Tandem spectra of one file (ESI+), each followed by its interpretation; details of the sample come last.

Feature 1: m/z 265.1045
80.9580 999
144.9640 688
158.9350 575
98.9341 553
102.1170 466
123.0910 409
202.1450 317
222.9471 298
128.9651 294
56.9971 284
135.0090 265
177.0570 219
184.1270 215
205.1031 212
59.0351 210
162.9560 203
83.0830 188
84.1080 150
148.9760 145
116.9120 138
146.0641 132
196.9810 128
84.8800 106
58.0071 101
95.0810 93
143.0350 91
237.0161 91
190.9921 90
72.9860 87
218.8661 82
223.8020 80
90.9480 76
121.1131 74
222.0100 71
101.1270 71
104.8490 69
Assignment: No formula scored well. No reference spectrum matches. tR 380 s.

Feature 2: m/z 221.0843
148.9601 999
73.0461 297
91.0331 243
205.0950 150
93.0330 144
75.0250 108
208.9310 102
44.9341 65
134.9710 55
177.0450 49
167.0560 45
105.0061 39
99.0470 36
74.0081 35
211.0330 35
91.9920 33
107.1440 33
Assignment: Mass differences fit C6H10O4 to 75.0250. No formula scored well. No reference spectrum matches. tR 380 s.

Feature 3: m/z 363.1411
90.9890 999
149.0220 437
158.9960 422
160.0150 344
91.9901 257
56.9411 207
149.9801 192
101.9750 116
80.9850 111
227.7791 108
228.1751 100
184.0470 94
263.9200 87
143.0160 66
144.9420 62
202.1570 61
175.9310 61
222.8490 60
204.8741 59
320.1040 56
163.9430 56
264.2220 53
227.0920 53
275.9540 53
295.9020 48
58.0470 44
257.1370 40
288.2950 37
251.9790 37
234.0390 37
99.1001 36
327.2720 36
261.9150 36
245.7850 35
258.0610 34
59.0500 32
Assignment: Tentative composition C17H24NaO7+. Another ion of the same compound would help confirm this. Much of the strong signal is not assigned to this ion. tR 382 s.

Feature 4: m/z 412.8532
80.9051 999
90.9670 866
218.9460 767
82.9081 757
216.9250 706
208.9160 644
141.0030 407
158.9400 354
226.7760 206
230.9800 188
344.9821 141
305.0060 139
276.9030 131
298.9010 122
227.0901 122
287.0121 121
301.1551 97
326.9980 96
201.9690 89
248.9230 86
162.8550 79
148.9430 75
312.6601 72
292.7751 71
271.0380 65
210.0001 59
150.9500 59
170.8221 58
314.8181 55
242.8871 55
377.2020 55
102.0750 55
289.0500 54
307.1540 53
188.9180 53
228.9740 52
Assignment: Likely inorganic or metal-containing ion. Estimated probability 0.65. tR 380 s.

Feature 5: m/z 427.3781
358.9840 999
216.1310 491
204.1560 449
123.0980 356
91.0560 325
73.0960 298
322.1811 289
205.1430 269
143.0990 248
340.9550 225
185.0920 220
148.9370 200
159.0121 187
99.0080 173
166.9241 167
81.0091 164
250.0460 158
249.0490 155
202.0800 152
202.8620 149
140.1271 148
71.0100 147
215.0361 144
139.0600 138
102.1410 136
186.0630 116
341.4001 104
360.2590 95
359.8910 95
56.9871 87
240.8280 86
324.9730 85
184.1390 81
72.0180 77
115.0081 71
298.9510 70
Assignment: The ion is C26H51O4+. A better scan would help confirm this. Much of the strong signal is not assigned to this ion. tR 381 s.

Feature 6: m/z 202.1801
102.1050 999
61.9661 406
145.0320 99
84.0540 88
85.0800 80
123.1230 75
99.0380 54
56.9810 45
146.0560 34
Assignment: Tentative composition C11H24NO2+. A better scan would help confirm this. tR 381 s.

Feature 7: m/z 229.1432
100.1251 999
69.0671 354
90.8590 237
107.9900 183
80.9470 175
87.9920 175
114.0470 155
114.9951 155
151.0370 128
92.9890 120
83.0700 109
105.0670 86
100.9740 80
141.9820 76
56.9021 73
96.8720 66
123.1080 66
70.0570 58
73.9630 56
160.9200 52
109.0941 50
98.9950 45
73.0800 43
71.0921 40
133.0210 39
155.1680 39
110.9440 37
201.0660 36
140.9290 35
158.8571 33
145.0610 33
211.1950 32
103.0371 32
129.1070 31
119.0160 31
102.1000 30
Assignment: Tentative composition C12H21O4+. tR 381 s.

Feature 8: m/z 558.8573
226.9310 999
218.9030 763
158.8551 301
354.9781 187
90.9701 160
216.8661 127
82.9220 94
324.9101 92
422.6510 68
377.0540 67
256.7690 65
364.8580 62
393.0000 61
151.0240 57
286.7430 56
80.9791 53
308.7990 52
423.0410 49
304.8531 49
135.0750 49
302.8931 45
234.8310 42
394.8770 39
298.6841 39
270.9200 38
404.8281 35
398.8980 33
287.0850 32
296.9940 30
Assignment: Likely inorganic or metal-containing ion. Estimated probability 0.65. tR 380 s.

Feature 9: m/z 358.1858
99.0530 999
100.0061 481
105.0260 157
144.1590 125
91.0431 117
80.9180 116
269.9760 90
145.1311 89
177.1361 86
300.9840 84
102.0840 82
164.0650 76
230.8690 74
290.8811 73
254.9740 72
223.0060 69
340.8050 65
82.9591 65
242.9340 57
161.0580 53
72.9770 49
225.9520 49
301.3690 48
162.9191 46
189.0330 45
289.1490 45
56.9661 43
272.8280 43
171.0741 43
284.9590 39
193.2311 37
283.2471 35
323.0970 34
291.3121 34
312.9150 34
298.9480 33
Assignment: Tentative composition C17H28NO7+. A better scan would help confirm this. tR 381 s.

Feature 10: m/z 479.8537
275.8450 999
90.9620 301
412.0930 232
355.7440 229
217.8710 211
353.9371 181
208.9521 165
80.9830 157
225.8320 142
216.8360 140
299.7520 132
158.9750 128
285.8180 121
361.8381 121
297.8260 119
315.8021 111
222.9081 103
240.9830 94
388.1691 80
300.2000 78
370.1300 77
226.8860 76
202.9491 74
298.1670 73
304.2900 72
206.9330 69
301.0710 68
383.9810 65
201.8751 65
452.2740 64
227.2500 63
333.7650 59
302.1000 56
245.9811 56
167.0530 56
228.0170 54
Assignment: Likely inorganic or metal-containing ion. Estimated probability 0.65. tR 381 s.

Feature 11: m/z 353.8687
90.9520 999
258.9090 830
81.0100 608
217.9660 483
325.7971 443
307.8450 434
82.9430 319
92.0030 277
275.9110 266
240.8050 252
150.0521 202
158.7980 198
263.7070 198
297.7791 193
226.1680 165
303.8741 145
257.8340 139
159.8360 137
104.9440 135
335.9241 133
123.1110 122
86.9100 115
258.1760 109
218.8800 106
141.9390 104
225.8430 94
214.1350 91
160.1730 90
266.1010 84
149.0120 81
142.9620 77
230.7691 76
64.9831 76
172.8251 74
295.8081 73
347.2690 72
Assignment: Likely inorganic or metal-containing ion. Estimated probability 0.65. tR 382 s.

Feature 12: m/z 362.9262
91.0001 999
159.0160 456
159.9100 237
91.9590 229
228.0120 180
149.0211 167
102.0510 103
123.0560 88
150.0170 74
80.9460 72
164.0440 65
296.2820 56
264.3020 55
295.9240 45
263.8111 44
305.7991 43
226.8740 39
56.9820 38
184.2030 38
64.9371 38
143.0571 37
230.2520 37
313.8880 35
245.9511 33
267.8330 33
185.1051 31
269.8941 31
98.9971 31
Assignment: Likely inorganic or metal-containing ion. A better scan would help confirm this. Estimated probability 0.78. tR 380 s.

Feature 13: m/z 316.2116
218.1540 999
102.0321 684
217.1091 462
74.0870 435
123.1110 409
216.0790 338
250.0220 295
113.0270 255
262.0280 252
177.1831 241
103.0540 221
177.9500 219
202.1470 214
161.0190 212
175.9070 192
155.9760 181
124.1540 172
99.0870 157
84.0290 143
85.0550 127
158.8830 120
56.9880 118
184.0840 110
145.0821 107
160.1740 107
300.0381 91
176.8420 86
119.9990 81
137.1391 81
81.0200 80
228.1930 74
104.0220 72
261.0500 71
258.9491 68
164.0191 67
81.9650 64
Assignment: Tentative composition C16H30NO5+. Much of the strong signal is not assigned to this ion. tR 381 s.

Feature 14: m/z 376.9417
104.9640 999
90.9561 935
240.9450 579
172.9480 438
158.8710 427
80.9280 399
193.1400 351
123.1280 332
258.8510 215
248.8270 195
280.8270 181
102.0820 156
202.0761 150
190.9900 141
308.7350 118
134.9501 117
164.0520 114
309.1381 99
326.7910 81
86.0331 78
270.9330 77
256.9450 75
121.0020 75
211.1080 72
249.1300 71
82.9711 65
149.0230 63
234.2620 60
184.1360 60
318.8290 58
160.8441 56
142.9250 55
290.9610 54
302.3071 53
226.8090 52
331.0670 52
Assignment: Likely inorganic or metal-containing ion. Estimated probability 0.65. tR 381 s.

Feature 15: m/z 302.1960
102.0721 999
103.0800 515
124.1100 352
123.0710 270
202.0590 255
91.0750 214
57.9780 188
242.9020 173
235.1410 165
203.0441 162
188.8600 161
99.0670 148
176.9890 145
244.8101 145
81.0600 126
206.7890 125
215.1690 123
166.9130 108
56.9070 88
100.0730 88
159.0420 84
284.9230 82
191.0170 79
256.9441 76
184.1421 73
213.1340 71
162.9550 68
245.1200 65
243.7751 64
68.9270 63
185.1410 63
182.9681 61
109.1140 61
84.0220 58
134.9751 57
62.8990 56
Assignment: Tentative composition C15H28NO5+. Much of the strong signal is not assigned to this ion. tR 380 s.

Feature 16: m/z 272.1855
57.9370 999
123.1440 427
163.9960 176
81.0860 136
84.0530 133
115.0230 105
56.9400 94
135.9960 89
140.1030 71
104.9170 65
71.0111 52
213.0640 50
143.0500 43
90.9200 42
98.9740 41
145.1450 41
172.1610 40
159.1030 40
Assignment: The ion is C14H26NO4+. A better scan would help confirm this. Much of the strong signal is not assigned to this ion. tR 380 s.

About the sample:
Sample origin: Homo sapiens
Instrument: Orbitrap Eclipse
Preparation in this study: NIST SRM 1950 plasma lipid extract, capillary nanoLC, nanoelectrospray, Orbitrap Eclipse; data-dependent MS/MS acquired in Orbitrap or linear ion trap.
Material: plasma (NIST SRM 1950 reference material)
Method: MS/MS in quadrupole linear ion trap
Title: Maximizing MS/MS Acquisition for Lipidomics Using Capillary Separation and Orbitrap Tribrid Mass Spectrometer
